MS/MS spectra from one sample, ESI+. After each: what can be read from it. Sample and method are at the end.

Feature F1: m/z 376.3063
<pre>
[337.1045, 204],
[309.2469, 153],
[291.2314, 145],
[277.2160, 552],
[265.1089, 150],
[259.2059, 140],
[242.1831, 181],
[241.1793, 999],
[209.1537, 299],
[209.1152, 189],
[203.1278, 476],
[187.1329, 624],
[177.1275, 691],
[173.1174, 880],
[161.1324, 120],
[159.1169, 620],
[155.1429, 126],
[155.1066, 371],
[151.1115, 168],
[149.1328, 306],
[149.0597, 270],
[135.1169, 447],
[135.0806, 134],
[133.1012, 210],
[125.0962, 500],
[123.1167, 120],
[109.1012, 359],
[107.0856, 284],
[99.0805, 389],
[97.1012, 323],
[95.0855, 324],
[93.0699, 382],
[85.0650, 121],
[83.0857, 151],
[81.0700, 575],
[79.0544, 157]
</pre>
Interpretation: Ion C20H42NO5+, likely [M+NH4]+ of C20H38O5; structure open. Likely class: Fatty Acyls. Estimated probability 0.96. It comes off at 5.0 min.
Peak formulas, by exact mass: 79.0544 = C6H7+; 81.0700 = C6H9+; 83.0857 = C6H11+; 85.0650 = C5H9O+; 93.0699 = C7H9+; 95.0855 = C7H11+; 97.1012 = C7H13+; 99.0805 = C6H11O+; 107.0856 = C8H11+; 109.1012 = C8H13+; 123.1167 = C9H15+; 125.0962 = C8H13O+; 133.1012 = C10H13+; 135.0806 = C9H11O+; 135.1169 = C10H15+; 149.0597 = C9H9O2+; 149.1328 = C11H17+; 151.1115 = C10H15O+; 155.1066 = C9H15O2+; 155.1429 = C10H19O+; 159.1169 = C12H15+; 161.1324 = C12H17+; 173.1174 = C9H17O3+; 177.1275 = C12H17O+; 187.1329 = C10H19O3+; 203.1278 = C10H19O4+; 259.2059 = C18H27O+; 277.2160 = C18H29O2+; 291.2314 = C19H31O2+

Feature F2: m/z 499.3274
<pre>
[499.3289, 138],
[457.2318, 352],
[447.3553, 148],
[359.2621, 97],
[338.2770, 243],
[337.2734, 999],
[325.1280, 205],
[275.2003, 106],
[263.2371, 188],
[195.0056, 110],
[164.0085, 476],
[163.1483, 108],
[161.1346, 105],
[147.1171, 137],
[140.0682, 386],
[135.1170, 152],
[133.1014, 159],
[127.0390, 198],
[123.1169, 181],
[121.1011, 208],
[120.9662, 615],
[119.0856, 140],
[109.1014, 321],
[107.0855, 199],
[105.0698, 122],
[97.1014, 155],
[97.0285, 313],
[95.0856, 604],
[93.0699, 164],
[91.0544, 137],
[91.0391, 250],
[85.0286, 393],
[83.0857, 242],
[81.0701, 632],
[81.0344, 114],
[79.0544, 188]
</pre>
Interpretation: Precursor loses C6H10O5 to 337.2734. By mass alone: 163.1483 C12H19+, 147.1171 C11H15+, 135.1170 C10H15+, 133.1014 C10H13+, 127.0390 C6H7O3+, 123.1169 C9H15+, 121.1011 C9H13+, 119.0856 C9H11+, 109.1014 C8H13+, 107.0855 C8H11+, 105.0698 C8H9+, 97.1014 C7H13+, 97.0285 C5H5O2+, 95.0856 C7H11+, 93.0699 C7H9+, 91.0544 C7H7+, 91.0391 C3H7O3+, 85.0286 C4H5O2+, 83.0857 C6H11+, 81.0701 C6H9+, 79.0544 C6H7+. No confident formula. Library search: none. It comes off at 4.9 min.

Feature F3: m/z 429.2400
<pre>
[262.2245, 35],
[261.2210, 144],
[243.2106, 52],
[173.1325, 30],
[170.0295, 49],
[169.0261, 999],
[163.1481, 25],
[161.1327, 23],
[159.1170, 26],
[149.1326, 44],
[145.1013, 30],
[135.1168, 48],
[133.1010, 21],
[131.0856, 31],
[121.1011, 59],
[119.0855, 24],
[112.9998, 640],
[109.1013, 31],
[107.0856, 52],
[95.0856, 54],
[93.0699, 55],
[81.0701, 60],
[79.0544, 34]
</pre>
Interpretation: Candidate ion formulas, none certain: C22H38O6P+ (score 0.71, explains 93%); C27H34NaO3+ (score 0.10, explains 93%). If right, neutral C22H37O6P, [M+H]+. If C22H38O6P+: main product ions: 261.2210 C18H29O+, 243.2106 C18H27+, 169.0261 C4H10O5P+, 149.1326 C11H17+, 135.1168 C10H15+, 121.1011 C9H13+, 112.9998 CH6O4P+, 107.0856 C8H11+, 95.0856 C7H11+, 93.0699 C7H9+, 81.0701 C6H9+. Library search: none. It comes off at 5.1 min.

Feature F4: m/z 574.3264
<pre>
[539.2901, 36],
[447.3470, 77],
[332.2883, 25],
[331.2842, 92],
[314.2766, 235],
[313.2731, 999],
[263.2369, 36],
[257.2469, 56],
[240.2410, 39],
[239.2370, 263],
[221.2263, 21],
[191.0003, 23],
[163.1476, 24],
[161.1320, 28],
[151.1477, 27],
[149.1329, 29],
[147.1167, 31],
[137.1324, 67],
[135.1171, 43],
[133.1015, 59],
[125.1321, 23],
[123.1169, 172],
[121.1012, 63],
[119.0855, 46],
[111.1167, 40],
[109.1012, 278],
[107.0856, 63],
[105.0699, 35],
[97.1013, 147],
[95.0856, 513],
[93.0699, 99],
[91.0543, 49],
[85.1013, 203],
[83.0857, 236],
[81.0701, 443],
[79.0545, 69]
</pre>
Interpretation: Tentatively the lipid SQMG 16:0 (C25H48O11S, [M+NH4]+). Estimated probability 0.57. It comes off at 5.1 min.
Peak formulas, by exact mass: 79.0545 = C6H7+; 81.0701 = C6H9+; 83.0857 = C6H11+; 85.1013 = C6H13+; 91.0543 = C7H7+; 93.0699 = C7H9+; 95.0856 = C7H11+; 97.1013 = C7H13+; 107.0856 = C8H11+; 109.1012 = C8H13+; 119.0855 = C9H11+; 121.1012 = C9H13+; 123.1169 = C9H15+; 133.1015 = C10H13+; 135.1171 = C10H15+; 137.1324 = C10H17+; 239.2370 = C16H31O+; 257.2469 = C16H33O2+; 313.2731 = C19H37O3+; 331.2842 = C19H39O4+

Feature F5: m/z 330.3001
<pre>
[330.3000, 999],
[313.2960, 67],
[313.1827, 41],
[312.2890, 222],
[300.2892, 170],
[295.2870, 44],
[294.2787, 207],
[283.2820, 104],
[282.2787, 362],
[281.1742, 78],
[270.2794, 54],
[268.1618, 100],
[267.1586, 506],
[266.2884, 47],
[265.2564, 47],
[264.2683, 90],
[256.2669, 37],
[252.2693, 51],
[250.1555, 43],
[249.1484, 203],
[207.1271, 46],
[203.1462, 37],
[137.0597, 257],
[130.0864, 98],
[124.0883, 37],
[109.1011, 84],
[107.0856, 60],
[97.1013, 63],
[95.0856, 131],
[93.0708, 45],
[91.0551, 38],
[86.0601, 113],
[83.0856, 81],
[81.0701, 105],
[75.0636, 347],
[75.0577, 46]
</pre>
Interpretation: Best ion formula, uncertain: C19H40NO3+. Estimated probability 0.56. It comes off at 5.1 min.
Peak formulas, by exact mass: 81.0701 = C6H9+; 83.0856 = C6H11+; 86.0601 = C4H8NO+; 91.0551 = C7H7+; 93.0708 = C7H9+; 95.0856 = C7H11+; 97.1013 = C7H13+; 107.0856 = C8H11+; 109.1011 = C8H13+; 130.0864 = C6H12NO2+; 252.2693 = C17H34N+; 264.2683 = C18H34N+; 270.2794 = C17H36NO+; 282.2787 = C18H36NO+; 294.2787 = C19H36NO+; 300.2892 = C18H38NO2+; 312.2890 = C19H38NO2+; 330.3000 = C19H40NO3+ (precursor)

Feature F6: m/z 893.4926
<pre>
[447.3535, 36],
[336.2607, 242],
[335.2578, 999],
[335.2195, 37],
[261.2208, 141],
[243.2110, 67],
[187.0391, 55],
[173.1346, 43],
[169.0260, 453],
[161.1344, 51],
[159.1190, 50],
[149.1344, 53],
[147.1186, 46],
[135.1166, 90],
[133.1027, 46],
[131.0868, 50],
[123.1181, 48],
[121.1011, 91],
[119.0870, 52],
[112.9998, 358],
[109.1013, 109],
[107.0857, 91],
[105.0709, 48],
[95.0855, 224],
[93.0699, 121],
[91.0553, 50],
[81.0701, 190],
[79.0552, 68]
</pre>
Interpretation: Best ion formula, uncertain: C44H79O14P2+. Estimated probability 0.71. It comes off at 5.1 min.
Ranked candidates for C22H39O7P [2M+H]+: 0.10 CCC=CCC=CCC=CCCCCCCCC(=O)OCC(O)COP(=O)(O)OC (in silico); 0.05 CCC=CCC=CCC=CCCCCCCCC(=O)OC(CO)COP(=O)(O)OC (in silico); 0.85 not listed
Peak formulas, by exact mass: 79.0552 = C6H7+; 81.0701 = C6H9+; 93.0699 = C7H9+; 95.0855 = C7H11+; 105.0709 = C8H9+; 107.0857 = C8H11+; 109.1013 = C8H13+; 112.9998 = CH6O4P+; 121.1011 = C9H13+; 135.1166 = C10H15+; 169.0260 = C4H10O5P+; 187.0391 = C11H7O3+; 243.2110 = C18H27+; 261.2208 = C18H29O+; 335.2578 = C21H35O3+

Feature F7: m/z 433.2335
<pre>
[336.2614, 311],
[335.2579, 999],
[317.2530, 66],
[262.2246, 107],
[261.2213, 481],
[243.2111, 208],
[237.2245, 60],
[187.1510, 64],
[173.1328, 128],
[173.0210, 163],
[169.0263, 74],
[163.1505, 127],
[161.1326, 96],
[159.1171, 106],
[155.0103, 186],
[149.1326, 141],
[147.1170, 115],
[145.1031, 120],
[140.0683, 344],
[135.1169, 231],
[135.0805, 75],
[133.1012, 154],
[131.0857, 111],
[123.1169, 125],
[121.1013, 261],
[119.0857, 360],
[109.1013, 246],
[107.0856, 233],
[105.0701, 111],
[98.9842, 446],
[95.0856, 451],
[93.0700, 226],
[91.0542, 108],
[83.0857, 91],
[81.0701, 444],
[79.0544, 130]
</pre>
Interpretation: Ion C21H38O7P+, likely [M+H]+ of C21H37O7P; structure open. Likely class: Glycerophospholipids. Estimated probability 0.89. It comes off at 5.0 min.
Peak formulas, by exact mass: 79.0544 = C6H7+; 81.0701 = C6H9+; 83.0857 = C6H11+; 91.0542 = C7H7+; 93.0700 = C7H9+; 95.0856 = C7H11+; 98.9842 = H4O4P+; 105.0701 = C8H9+; 107.0856 = C8H11+; 109.1013 = C8H13+; 119.0857 = C9H11+; 121.1013 = C9H13+; 123.1169 = C9H15+; 131.0857 = C10H11+; 133.1012 = C10H13+; 135.0805 = C9H11O+; 135.1169 = C10H15+; 147.1170 = C11H15+; 149.1326 = C11H17+; 155.0103 = C3H8O5P+; 159.1171 = C12H15+; 161.1326 = C12H17+; 169.0263 = C4H10O5P+; 173.0210 = C3H10O6P+; 173.1328 = C13H17+; 243.2111 = C18H27+; 261.2213 = C18H29O+; 335.2579 = C21H35O3+

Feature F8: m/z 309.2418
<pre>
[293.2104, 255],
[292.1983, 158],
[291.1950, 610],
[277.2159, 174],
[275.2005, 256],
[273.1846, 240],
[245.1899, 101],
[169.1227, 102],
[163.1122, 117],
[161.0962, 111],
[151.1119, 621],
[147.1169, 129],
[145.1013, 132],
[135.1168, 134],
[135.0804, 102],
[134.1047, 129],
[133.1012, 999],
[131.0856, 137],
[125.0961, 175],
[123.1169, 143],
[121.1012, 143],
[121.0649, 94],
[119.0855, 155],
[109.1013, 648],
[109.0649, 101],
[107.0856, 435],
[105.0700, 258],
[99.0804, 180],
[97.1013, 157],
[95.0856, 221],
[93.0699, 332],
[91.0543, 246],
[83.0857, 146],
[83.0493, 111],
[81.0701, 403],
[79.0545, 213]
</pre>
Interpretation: Best ion formula, uncertain: C19H33O3+. Estimated probability 0.67. It comes off at 5.0 min.
Peak formulas, by exact mass: 79.0545 = C6H7+; 81.0701 = C6H9+; 83.0493 = C5H7O+; 83.0857 = C6H11+; 91.0543 = C7H7+; 93.0699 = C7H9+; 95.0856 = C7H11+; 97.1013 = C7H13+; 99.0804 = C6H11O+; 105.0700 = C8H9+; 107.0856 = C8H11+; 109.0649 = C7H9O+; 109.1013 = C8H13+; 119.0855 = C9H11+; 121.0649 = C8H9O+; 121.1012 = C9H13+; 123.1169 = C9H15+; 125.0961 = C8H13O+; 131.0856 = C10H11+; 133.1012 = C10H13+; 135.0804 = C9H11O+; 135.1168 = C10H15+; 145.1013 = C11H13+; 147.1169 = C11H15+; 151.1119 = C10H15O+; 161.0962 = C11H13O+; 163.1122 = C11H15O+; 169.1227 = C10H17O2+; 245.1899 = C17H25O+; 275.2005 = C18H27O2+; 277.2159 = C18H29O2+; 293.2104 = C18H29O3+

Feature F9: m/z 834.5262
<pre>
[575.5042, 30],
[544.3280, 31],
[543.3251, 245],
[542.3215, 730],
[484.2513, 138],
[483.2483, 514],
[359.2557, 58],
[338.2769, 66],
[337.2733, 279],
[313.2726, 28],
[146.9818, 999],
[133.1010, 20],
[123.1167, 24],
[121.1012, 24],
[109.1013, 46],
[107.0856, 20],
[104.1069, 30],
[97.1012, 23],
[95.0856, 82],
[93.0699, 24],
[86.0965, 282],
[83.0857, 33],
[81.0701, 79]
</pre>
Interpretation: Best ion formula, uncertain: C44H78NNaO10P+. This ion alone may not settle the call. Estimated probability 0.69. It comes off at 5.0 min.
Peak formulas, by exact mass: 81.0701 = C6H9+; 86.0965 = C5H12N+; 95.0856 = C7H11+; 109.1013 = C8H13+; 146.9818 = C2H5NaO4P+; 337.2733 = C21H37O3+; 359.2557 = C21H36NaO3+; 483.2483 = C23H41NaO7P+; 542.3215 = C26H50NNaO7P+

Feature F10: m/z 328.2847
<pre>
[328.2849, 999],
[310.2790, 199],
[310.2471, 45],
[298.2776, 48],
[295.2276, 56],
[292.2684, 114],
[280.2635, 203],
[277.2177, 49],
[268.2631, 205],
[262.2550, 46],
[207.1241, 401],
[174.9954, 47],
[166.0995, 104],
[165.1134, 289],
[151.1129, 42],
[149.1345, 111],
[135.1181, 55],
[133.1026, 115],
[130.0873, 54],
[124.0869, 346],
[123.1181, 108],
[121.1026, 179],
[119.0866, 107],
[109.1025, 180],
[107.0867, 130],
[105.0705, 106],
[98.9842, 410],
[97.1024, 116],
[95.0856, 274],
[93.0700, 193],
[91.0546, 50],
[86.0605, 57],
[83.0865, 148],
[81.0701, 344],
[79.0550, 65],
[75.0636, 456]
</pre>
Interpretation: Ion formula C19H38NO3+; adduct and structure open. A better scan would help confirm this. It comes off at 5.0 min.

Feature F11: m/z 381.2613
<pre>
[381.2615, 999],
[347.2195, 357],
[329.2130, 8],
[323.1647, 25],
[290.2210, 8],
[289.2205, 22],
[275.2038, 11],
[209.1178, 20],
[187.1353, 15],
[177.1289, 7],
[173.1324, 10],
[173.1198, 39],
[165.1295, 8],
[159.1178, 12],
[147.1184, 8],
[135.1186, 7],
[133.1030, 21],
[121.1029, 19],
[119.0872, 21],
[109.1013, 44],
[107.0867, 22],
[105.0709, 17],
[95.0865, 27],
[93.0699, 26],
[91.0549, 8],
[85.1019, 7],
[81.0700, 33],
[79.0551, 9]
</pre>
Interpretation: Best ion formula, uncertain: C20H38NaO5+. Estimated probability 0.51. It comes off at 5.0 min.
Peak formulas, by exact mass: 81.0700 = C6H9+; 93.0699 = C7H9+; 95.0865 = C7H11+; 105.0709 = C8H9+; 109.1013 = C8H13+; 209.1178 = C12H17O3+; 381.2615 = C20H38NaO5+ (precursor)

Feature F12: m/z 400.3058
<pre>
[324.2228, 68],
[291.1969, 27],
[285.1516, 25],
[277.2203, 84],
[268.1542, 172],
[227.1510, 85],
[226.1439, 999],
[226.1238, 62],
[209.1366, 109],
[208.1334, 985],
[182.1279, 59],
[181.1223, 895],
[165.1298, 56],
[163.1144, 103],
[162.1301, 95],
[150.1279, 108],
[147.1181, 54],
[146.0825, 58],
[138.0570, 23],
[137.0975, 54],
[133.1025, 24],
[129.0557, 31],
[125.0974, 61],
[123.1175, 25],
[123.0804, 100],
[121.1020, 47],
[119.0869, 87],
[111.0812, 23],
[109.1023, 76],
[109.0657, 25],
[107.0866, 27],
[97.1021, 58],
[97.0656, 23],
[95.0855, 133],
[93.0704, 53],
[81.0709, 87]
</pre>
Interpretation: Best ion formula, uncertain: C22H42NO5+. Estimated probability 0.88. It comes off at 5.1 min.
Peak formulas, by exact mass: 93.0704 = C7H9+; 95.0855 = C7H11+; 97.1021 = C7H13+; 121.1020 = C9H13+; 123.0804 = C8H11O+; 150.1279 = C10H16N+; 181.1223 = C11H17O2+; 208.1334 = C12H18NO2+; 226.1439 = C12H20NO3+

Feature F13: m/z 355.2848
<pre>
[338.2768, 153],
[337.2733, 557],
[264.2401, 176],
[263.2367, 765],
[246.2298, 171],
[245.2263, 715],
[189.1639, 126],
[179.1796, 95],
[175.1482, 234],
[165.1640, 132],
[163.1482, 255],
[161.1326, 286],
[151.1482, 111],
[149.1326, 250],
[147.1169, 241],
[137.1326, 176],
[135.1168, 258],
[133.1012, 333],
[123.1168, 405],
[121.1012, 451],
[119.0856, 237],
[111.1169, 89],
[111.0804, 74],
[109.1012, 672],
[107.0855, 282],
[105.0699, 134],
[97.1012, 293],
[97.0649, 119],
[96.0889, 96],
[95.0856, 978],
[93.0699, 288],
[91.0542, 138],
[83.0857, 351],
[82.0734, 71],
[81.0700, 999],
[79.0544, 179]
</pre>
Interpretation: Ion C21H39O4+, likely [M+H]+ of C21H38O4; structure open. Estimated probability 0.96. It comes off at 4.9 min.
Peak formulas, by exact mass: 79.0544 = C6H7+; 81.0700 = C6H9+; 83.0857 = C6H11+; 91.0542 = C7H7+; 93.0699 = C7H9+; 95.0856 = C7H11+; 97.0649 = C6H9O+; 97.1012 = C7H13+; 105.0699 = C8H9+; 107.0855 = C8H11+; 109.1012 = C8H13+; 111.0804 = C7H11O+; 111.1169 = C8H15+; 119.0856 = C9H11+; 121.1012 = C9H13+; 123.1168 = C9H15+; 133.1012 = C10H13+; 135.1168 = C10H15+; 137.1326 = C10H17+; 147.1169 = C11H15+; 149.1326 = C11H17+; 151.1482 = C11H19+; 161.1326 = C12H17+; 163.1482 = C12H19+; 165.1640 = C12H21+; 175.1482 = C13H19+; 179.1796 = C13H23+; 189.1639 = C14H21+; 245.2263 = C18H29+; 263.2367 = C18H31O+; 337.2733 = C21H37O3+

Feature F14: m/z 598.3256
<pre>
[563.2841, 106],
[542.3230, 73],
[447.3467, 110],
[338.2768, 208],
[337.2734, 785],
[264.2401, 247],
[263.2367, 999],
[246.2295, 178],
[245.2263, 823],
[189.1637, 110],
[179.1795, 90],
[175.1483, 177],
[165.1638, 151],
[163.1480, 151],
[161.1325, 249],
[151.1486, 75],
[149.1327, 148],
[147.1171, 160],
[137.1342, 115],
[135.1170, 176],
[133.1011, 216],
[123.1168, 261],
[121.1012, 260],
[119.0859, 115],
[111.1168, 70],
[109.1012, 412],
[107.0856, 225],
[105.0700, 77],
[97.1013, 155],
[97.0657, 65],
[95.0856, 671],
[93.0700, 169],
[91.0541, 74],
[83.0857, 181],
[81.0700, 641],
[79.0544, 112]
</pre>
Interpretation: Tentatively the lipid SQMG 18:2 (C27H48O11S, [M+NH4]+). Estimated probability 0.57. It comes off at 5.0 min.
Peak formulas, by exact mass: 79.0544 = C6H7+; 81.0700 = C6H9+; 83.0857 = C6H11+; 91.0541 = C7H7+; 93.0700 = C7H9+; 95.0856 = C7H11+; 97.0657 = C6H9O+; 97.1013 = C7H13+; 105.0700 = C8H9+; 107.0856 = C8H11+; 109.1012 = C8H13+; 111.1168 = C8H15+; 119.0859 = C9H11+; 121.1012 = C9H13+; 123.1168 = C9H15+; 133.1011 = C10H13+; 135.1170 = C10H15+; 147.1171 = C11H15+; 149.1327 = C11H17+; 151.1486 = C11H19+; 161.1325 = C12H17+; 163.1480 = C12H19+; 165.1638 = C12H21+; 175.1483 = C13H19+; 179.1795 = C13H23+; 189.1637 = C14H21+; 245.2263 = C18H29+; 263.2367 = C18H31O+; 337.2734 = C21H37O3+

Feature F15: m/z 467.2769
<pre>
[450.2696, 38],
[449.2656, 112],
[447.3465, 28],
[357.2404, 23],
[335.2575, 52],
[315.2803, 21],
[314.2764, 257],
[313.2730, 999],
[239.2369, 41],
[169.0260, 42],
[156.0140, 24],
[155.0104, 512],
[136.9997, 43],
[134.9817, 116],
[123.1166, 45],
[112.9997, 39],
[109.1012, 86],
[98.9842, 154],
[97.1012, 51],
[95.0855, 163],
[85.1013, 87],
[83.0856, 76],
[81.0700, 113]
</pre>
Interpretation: Probably LPG 16:0, C22H45O9P, as [M+H-H2O]+. Estimated probability 0.74. It comes off at 5.1 min.
Peak formulas, by exact mass: 81.0700 = C6H9+; 83.0856 = C6H11+; 85.1013 = C6H13+; 95.0855 = C7H11+; 97.1012 = C7H13+; 98.9842 = H4O4P+; 109.1012 = C8H13+; 123.1166 = C9H15+; 136.9997 = C3H6O4P+; 155.0104 = C3H8O5P+; 169.0260 = C4H10O5P+; 239.2369 = C16H31O+; 313.2730 = C19H37O3+; 335.2575 = C21H35O3+; 449.2656 = C22H42O7P+

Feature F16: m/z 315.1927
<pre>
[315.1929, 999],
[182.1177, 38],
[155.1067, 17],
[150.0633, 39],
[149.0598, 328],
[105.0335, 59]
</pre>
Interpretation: Tentatively 2-nonoxyethyl benzoate, CCCCCCCCCOCCOC(=O)c1ccccc1 (C18H28O3, [M+Na]+). Estimated probability 0.68. It comes off at 5.0 min.
Ranked candidates for C18H28O3 [M+Na]+: 0.68 2-nonoxyethyl benzoate, CCCCCCCCCOCCOC(=O)c1ccccc1; 0.32 not listed
Peak formulas, by exact mass: 105.0335 = C7H5O+; 149.0598 = C9H9O2+; 155.1067 = C9H15O2+; 315.1929 = C18H28NaO3+ (precursor)

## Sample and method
Sample origin: Zea mays
MS platform: Q-Exactive
Preparation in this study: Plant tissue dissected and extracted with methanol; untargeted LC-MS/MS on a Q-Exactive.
Material: corn plant tissue
Treatment: untreated control
Extract: methanol
Study: Corn-Bacillus Interaction V
